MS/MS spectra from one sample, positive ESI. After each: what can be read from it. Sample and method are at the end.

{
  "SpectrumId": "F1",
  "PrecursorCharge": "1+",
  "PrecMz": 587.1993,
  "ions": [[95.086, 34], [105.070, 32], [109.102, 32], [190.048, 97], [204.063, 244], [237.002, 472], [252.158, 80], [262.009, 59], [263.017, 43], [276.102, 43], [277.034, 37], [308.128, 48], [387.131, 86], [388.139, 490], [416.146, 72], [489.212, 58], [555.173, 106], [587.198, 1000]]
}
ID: Low-mass fragments fit 109.102 C8H13+, 105.070 C8H9+, 95.086 C7H11+. Retention time: 11.5 min.

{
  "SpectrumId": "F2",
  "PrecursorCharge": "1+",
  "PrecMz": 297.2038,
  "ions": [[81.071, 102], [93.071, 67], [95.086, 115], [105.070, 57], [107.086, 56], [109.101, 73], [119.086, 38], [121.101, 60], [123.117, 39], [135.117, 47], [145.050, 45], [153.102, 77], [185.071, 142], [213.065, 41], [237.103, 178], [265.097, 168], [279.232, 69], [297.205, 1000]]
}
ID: Low-mass fragments fit 95.086 C7H11+, 93.071 C7H9+, 81.071 C6H9+. Retention time: 11.6 min.

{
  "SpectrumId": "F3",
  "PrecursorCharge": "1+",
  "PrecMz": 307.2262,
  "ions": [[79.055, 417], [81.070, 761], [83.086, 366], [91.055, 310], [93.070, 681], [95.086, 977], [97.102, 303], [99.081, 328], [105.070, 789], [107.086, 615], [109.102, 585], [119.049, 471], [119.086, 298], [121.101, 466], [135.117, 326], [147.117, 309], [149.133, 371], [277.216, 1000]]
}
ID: Tentatively the lipid MG 16:3 (C19H32O4, [M+H-H2O]+). Confidence 0.56. Retention time: 11.6 min.
Peak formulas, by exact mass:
- 79.055 C6H7+
- 81.070 C6H9+
- 83.086 C6H11+
- 91.055 C7H7+
- 93.070 C7H9+
- 95.086 C7H11+
- 97.102 C7H13+
- 99.081 C6H11O+
- 105.070 C8H9+
- 107.086 C8H11+
- 109.102 C8H13+
- 119.049 C8H7O+
- 119.086 C9H11+
- 121.101 C9H13+
- 135.117 C10H15+
- 147.117 C11H15+
- 149.133 C11H17+
- 277.216 C18H29O2+ loss of CH2O

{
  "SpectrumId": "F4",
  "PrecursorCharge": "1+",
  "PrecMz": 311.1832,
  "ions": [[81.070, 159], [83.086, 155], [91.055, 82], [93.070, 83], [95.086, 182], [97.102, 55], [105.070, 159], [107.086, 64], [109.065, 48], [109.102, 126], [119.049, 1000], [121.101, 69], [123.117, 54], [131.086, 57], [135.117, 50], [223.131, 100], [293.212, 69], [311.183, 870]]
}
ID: Tentative composition C15H28NaO5+. This ion alone may not settle the call. Confidence 0.75. Retention time: 11.6 min.
Peak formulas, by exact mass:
- 81.070 C6H9+
- 83.086 C6H11+
- 91.055 C7H7+
- 93.070 C7H9+
- 95.086 C7H11+
- 97.102 C7H13+
- 105.070 C8H9+
- 107.086 C8H11+
- 109.065 C7H9O+
- 109.102 C8H13+
- 119.049 C8H7O+
- 121.101 C9H13+
- 123.117 C9H15+
- 131.086 C10H11+
- 135.117 C10H15+
- 223.131 C11H20NaO3+ loss of C4H8O2
- 311.183 C15H28NaO5+ precursor

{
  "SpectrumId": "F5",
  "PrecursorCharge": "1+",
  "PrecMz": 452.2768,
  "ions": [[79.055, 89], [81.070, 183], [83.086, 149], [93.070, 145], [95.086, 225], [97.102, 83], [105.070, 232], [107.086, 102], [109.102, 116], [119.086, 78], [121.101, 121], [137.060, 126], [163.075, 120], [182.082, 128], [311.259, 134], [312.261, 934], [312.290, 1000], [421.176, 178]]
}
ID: Tentatively the lipid LPE 16:1 (C21H42NO7P, [M+H]+). A better scan would help confirm this. Confidence 0.57. Retention time: 11.6 min.
Peak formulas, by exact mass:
- 79.055 C6H7+
- 81.070 C6H9+
- 83.086 C6H11+
- 93.070 C7H9+
- 95.086 C7H11+
- 97.102 C7H13+
- 105.070 C8H9+
- 107.086 C8H11+
- 109.102 C8H13+
- 119.086 C9H11+
- 121.101 C9H13+
- 137.060 C8H9O2+
- 163.075 C10H11O2+
- 182.082 C9H12NO3+
- 311.259 C19H35O3+
- 312.290 C19H38NO2+

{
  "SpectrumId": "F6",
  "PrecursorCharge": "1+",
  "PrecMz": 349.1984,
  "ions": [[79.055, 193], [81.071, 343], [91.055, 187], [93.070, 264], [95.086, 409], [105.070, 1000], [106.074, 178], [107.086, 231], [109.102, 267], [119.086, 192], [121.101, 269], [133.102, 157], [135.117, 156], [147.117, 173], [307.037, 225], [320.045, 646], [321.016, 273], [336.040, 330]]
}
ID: Tentative composition C18H30NaO5+. The call may need more than this one scan. Confidence 0.62. Retention time: 11.6 min.
Peak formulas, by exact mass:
- 79.055 C6H7+
- 81.071 C6H9+
- 91.055 C7H7+
- 93.070 C7H9+
- 95.086 C7H11+
- 105.070 C8H9+
- 107.086 C8H11+
- 109.102 C8H13+
- 119.086 C9H11+
- 121.101 C9H13+
- 133.102 C10H13+
- 135.117 C10H15+
- 147.117 C11H15+

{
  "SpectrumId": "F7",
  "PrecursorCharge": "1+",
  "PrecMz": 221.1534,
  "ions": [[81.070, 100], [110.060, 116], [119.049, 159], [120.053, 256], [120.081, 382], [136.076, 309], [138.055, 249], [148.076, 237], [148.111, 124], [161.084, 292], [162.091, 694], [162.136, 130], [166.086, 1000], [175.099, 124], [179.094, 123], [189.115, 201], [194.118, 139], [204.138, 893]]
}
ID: Low-mass fragments fit 162.091 C10H12NO+, 148.076 C9H10NO+, 81.070 C6H9+. Retention time: 11.6 min.

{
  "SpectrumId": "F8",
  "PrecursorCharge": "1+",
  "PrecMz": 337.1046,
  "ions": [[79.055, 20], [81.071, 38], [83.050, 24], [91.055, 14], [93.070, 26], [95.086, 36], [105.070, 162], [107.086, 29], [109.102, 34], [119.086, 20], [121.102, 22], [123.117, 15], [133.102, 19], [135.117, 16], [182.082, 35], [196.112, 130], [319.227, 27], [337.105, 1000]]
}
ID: Tentative composition C18H18NaO5+. Confidence 0.67. Retention time: 11.6 min.
Peak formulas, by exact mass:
- 79.055 C6H7+
- 81.071 C6H9+
- 83.050 C5H7O+
- 91.055 C7H7+
- 93.070 C7H9+
- 95.086 C7H11+
- 105.070 C8H9+
- 107.086 C8H11+
- 109.102 C8H13+
- 119.086 C9H11+
- 121.102 C9H13+
- 133.102 C10H13+
- 135.117 C10H15+
- 337.105 C18H18NaO5+ precursor

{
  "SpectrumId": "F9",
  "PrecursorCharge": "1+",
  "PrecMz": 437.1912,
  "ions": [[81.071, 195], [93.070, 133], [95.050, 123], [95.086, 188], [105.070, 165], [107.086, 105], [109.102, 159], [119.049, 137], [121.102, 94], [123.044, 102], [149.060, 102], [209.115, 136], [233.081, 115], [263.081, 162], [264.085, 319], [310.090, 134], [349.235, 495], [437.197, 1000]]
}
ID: Low-mass fragments fit 123.044 C7H7O2+, 121.102 C9H13+, 109.102 C8H13+, 107.086 C8H11+, 105.070 C8H9+, 95.086 C7H11+, 95.050 C6H7O+, 93.070 C7H9+, 81.071 C6H9+. Retention time: 11.6 min.

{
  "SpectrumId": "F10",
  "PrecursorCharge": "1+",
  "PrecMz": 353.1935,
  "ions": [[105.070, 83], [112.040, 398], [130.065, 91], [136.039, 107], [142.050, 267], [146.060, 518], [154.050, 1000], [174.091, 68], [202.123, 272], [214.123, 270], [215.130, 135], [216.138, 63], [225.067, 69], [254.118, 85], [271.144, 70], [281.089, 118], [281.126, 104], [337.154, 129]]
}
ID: Low-mass fragments fit 174.091 C11H12NO+, 146.060 C9H8NO+, 142.050 C6H8NO3+, 130.065 C9H8N+, 112.040 C5H6NO2+, 105.070 C8H9+. Retention time: 11.7 min.

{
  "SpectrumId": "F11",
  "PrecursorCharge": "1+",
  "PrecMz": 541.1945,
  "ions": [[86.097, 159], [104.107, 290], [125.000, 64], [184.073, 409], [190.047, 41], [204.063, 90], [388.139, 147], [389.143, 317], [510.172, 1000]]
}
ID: Low-mass fragments fit 104.107 C5H14NO+, 86.097 C5H12N+. Commonly read as 104.107 (choline), though other structures fit. Retention time: 11.7 min.

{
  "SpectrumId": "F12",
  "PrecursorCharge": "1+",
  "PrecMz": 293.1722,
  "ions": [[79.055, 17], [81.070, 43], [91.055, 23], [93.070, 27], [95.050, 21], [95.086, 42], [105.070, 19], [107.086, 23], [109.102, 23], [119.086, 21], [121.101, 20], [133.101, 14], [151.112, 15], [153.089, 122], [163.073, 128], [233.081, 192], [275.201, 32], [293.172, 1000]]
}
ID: Ion C15H26NaO4+, likely [M+Na]+ of C15H26O4; structure open. Confidence 0.94. Retention time: 11.7 min.
Peak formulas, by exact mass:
- 79.055 C6H7+
- 81.070 C6H9+
- 91.055 C7H7+
- 93.070 C7H9+
- 95.050 C6H7O+
- 95.086 C7H11+
- 105.070 C8H9+
- 107.086 C8H11+
- 109.102 C8H13+
- 119.086 C9H11+
- 121.101 C9H13+
- 133.101 C10H13+
- 151.112 C10H15O+
- 153.089 C7H14NaO2+
- 163.073 C8H12NaO2+
- 293.172 C15H26NaO4+ precursor

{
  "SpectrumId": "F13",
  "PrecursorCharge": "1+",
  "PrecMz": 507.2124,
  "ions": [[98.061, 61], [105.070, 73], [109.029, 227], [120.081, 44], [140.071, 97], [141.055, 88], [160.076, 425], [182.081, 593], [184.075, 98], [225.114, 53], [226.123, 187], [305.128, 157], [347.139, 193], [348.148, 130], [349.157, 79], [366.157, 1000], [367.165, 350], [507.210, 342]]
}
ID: Tentative composition C28H31N2O7+. This ion alone may not settle the call. Confidence 0.58. Retention time: 11.8 min.
Peak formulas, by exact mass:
- 98.061 C5H8NO+
- 105.070 C8H9+
- 109.029 C6H5O2+
- 120.081 C8H10N+
- 140.071 C7H10NO2+
- 141.055 C7H9O3+
- 160.076 C10H10NO+
- 182.081 C9H12NO3+
- 226.123 C15H16NO+
- 347.139 C21H19N2O3+
- 348.148 C21H20N2O3+•
- 349.157 C21H21N2O3+
- 366.157 C21H22N2O4+•
- 367.165 C21H23N2O4+
- 507.210 C28H31N2O7+ precursor

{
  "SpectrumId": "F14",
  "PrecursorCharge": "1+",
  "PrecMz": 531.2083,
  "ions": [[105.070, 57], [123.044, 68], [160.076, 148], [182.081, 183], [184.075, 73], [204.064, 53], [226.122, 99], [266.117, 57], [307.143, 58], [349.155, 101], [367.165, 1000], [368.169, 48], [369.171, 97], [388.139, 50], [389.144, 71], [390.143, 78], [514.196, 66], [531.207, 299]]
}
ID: Candidate ion formulas, none certain: C25H31N4O9+ 0.12. Low-mass fragments fit 160.076 C10H10NO+, 123.044 C7H7O2+, 105.070 C8H9+. Retention time: 11.8 min.

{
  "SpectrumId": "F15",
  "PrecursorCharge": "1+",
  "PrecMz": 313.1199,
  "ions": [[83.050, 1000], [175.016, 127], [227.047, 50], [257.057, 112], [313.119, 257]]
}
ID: Candidate ion formulas, none certain: C15H22O5P+ 0.58; C20H18NaO2+ 0.11. Top candidate: [M+H]+ of C15H21O5P. Under C15H22O5P+: main product ions: 257.057 C11H14O5P+, 227.047 C10H12O4P+, 175.016 C6H8O4P+, 83.050 C5H7O+. Precursor loses C4H8 to 257.057. Retention time: 11.8 min.

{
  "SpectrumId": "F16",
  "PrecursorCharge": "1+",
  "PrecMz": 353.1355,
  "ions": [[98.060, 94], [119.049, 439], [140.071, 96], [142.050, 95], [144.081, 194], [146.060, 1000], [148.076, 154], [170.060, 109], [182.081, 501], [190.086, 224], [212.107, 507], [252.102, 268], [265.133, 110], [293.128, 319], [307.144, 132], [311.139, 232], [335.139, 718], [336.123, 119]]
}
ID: Tentative composition C19H22NaO5+. A better scan would help confirm this. Retention time: 11.8 min.

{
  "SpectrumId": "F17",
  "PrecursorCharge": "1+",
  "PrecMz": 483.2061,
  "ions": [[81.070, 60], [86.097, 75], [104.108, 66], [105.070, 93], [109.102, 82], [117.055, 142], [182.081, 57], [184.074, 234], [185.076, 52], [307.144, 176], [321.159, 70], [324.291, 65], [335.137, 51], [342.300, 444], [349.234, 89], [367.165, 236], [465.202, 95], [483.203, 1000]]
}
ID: Low-mass fragments fit 117.055 C5H9O3+, 109.102 C8H13+, 105.070 C8H9+, 104.108 C5H14NO+, 86.097 C5H12N+, 81.070 C6H9+. Retention time: 11.8 min.

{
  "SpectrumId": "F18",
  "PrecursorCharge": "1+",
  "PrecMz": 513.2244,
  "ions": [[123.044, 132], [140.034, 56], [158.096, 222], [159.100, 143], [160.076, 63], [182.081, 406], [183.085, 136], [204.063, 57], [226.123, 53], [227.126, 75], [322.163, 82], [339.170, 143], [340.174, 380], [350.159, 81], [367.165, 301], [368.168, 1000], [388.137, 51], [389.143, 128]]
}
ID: Low-mass fragments fit 160.076 C10H10NO+, 158.096 C11H12N+, 140.034 C6H6NO3+, 123.044 C7H7O2+. Retention time: 11.9 min.

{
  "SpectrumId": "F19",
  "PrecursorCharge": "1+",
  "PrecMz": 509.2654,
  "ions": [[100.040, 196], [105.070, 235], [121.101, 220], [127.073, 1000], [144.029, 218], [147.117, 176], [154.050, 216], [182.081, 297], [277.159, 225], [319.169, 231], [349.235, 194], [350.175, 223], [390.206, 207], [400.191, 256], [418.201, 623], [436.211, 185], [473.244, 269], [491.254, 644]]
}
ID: Ion C29H37N2O6+, likely [M+H]+ of C29H36N2O6; structure open. Confidence 0.83. Retention time: 11.9 min.
Peak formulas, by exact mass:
- 100.040 C4H6NO2+
- 105.070 C8H9+
- 121.101 C9H13+
- 144.029 C5H6NO4+
- 147.117 C11H15+
- 154.050 C7H8NO3+
- 182.081 C9H12NO3+
- 277.159 C20H21O+
- 400.191 C26H26NO3+
- 418.201 C26H28NO4+ loss of C3H9NO2
- 473.244 C29H33N2O4+ loss of 2 H2O

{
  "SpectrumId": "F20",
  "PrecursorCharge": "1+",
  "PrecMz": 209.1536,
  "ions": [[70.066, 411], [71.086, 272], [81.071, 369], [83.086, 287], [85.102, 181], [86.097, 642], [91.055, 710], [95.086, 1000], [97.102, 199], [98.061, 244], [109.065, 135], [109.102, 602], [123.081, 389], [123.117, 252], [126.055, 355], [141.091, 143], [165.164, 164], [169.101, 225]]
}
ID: Precursor loses CO2 to 165.164, C5H8 to 141.091. Low-mass fragments fit 165.164 C12H21+, 141.091 C8H13O2+, 123.117 C9H15+, 123.081 C8H11O+, 109.102 C8H13+, 109.065 C7H9O+, 97.102 C7H13+, 95.086 C7H11+, 91.055 C7H7+, 86.097 C5H12N+, 85.102 C6H13+, 83.086 C6H11+, 81.071 C6H9+. Commonly read as 91.055 (benzyl or tropylium), 86.097 (leucine or isoleucine immonium), though other structures fit. Retention time: 11.9 min.

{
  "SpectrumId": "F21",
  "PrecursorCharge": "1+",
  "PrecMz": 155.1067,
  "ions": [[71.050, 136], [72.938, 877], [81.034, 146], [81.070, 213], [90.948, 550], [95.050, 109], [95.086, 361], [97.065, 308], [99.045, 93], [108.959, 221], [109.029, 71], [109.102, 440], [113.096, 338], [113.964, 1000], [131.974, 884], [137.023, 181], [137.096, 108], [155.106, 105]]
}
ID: Ion C9H15O2+, likely [M+H]+ of C9H14O2; structure open. Much of the strong signal is not assigned to this ion. Retention time: 11.9 min.

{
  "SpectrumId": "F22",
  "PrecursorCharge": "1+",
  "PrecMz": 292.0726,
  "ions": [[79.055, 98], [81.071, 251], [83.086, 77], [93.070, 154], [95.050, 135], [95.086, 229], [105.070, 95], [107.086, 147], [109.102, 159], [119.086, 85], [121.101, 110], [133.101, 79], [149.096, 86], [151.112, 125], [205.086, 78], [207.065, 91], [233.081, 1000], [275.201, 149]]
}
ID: Candidate ion formulas, none certain: C14H15NO4P+ 0.29. Low-mass fragments fit 149.096 C10H13O+, 133.101 C10H13+, 121.101 C9H13+, 119.086 C9H11+, 107.086 C8H11+, 105.070 C8H9+, 95.086 C7H11+, 95.050 C6H7O+, 93.070 C7H9+, 83.086 C6H11+, 81.071 C6H9+, 79.055 C6H7+. Retention time: 11.9 min.

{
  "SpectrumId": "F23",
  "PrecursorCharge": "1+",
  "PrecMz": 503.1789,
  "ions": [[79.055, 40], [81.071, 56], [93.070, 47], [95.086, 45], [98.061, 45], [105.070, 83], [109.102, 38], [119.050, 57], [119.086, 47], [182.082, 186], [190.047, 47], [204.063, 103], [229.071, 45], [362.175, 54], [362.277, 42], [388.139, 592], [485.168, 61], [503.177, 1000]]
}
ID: Candidate ion formulas, none certain: C26H28N2NaO7+ 0.19. Low-mass fragments fit 119.086 C9H11+, 109.102 C8H13+, 105.070 C8H9+, 98.061 C5H8NO+, 95.086 C7H11+, 93.070 C7H9+, 81.071 C6H9+, 79.055 C6H7+. Retention time: 11.9 min.

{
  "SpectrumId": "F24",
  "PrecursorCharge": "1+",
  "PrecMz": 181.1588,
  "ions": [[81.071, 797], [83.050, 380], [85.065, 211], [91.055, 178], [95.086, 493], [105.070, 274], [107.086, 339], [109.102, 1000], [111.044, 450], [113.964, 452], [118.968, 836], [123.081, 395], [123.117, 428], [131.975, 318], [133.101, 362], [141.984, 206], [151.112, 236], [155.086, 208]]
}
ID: Ion C12H21O+, likely [M+H]+ of C12H20O; structure open. Confidence 0.81. Retention time: 11.9 min.
Peak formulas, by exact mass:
- 81.071 C6H9+
- 83.050 C5H7O+ loss of C7H14
- 85.065 C5H9O+ loss of C7H12
- 91.055 C7H7+ loss of C5H14O
- 95.086 C7H11+ loss of C5H10O
- 107.086 C8H11+ loss of C4H10O
- 109.102 C8H13+ loss of C4H8O
- 123.081 C8H11O+ loss of C4H10
- 123.117 C9H15+ loss of C3H6O
- 133.101 C10H13+ loss of C2H8O
- 151.112 C10H15O+ loss of C2H6

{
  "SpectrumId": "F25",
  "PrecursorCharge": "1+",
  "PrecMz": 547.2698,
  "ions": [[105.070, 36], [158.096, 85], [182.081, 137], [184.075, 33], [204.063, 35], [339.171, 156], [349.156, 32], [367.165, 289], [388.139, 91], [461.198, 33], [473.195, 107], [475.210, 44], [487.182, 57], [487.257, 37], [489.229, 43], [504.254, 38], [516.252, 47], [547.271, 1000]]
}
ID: Low-mass fragments fit 158.096 C11H12N+, 105.070 C8H9+. Retention time: 12.0 min.

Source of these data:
Organism listed for the study: Streptomyces
Instrument: Q Exactive
Study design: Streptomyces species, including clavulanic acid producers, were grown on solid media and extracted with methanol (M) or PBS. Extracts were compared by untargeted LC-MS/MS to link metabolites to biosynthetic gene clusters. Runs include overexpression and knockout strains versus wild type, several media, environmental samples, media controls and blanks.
Extract: methanol
Data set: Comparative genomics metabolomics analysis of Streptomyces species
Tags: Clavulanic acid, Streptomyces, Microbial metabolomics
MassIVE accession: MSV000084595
